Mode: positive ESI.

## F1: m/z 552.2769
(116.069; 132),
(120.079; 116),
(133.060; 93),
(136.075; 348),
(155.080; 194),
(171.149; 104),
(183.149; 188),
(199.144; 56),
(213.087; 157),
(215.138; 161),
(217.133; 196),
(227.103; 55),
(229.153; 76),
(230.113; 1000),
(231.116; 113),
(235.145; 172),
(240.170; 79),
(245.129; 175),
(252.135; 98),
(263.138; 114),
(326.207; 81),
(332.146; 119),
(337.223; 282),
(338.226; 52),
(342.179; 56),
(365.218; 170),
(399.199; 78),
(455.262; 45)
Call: Ion C27H39N5NaO6+, likely [M+Na]+ of C27H39N5O6; structure open. This scan alone may not settle the call. tR 332 s.
Structure candidates for C27H39N5O6 [M+Na]+, most likely first: CCC(C)C(NC(=O)C1CCCN1C(=O)C(Cc1ccccc1)NC(=O)C1CCCN1C(=O)CN)C(=O)O (9%); CC(C)CC(NC(=O)C1CCCN1C(=O)C(Cc1ccccc1)NC(=O)C1CCCN1C(=O)CN)C(=O)O (4%); none of these (87%)

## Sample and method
Species: Xenorhabdus
Mass spectrometer: impact
Preparation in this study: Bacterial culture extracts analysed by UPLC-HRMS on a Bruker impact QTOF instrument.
Title: Xenorhabdus Photorhabdus GoetheUni
